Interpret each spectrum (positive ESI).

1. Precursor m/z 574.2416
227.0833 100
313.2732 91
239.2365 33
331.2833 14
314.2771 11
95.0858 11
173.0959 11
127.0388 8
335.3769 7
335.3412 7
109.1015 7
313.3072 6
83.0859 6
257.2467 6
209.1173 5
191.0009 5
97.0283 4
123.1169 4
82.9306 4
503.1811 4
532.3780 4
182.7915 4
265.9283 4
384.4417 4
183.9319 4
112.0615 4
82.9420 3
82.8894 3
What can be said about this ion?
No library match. Candidate ion formulas, none certain: C26H41NO11P+ (78% of fragment height). Small ions: 109.1015 C8H13+, 95.0858 C7H11+, 83.0859 C6H11+. tR 6.3 min.

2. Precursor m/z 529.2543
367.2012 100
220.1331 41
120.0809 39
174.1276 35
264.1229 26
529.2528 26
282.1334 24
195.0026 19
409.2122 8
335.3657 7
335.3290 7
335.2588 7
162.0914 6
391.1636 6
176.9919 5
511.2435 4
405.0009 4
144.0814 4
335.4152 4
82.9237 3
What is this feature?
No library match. Candidate ion formulas, none certain: C28H37N2O8+ (75% of fragment height). Top candidate: [M+H]+ of C28H36N2O8. Assuming C28H37N2O8+: peaks explained: 511.2435 C28H35N2O7+, 409.2122 C24H29N2O4+, 367.2012 C22H27N2O3+, 282.1334 C14H20NO5+, 264.1229 C14H18NO4+, 220.1331 C13H18NO2+, 174.1276 C12H16N+, 162.0914 C10H12NO+, 120.0809 C8H10N+. Losses from the precursor: C6H10O5 to 367.2012. tR 6.3 min.

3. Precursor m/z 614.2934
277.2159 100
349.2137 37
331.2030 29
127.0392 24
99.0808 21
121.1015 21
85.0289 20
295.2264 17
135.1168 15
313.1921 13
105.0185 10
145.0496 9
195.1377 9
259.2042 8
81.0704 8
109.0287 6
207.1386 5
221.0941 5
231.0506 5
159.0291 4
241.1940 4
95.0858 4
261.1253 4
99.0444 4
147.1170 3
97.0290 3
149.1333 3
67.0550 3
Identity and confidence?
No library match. Candidate ion formulas, none certain: C31H45NNaO10+ (100% of fragment height). Small ions: 135.1168 C10H15+, 127.0392 C6H7O3+, 121.1015 C9H13+, 109.0287 C6H5O2+, 105.0185 C3H5O4+, 99.0808 C6H11O+, 85.0289 C4H5O2+, 81.0704 C6H9+. tR 6.3 min.

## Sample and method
Organism or sample type: Aloe vera
Mass spectrometer: Orbitrap Fusion
Study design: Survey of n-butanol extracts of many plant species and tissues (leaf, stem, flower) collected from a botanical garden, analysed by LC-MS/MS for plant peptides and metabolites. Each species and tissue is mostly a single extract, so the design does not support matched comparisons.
Sample metadata: material: flower; setting: botanical garden, adult live plants
Data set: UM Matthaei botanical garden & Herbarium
Tags: Plant peptides
Repository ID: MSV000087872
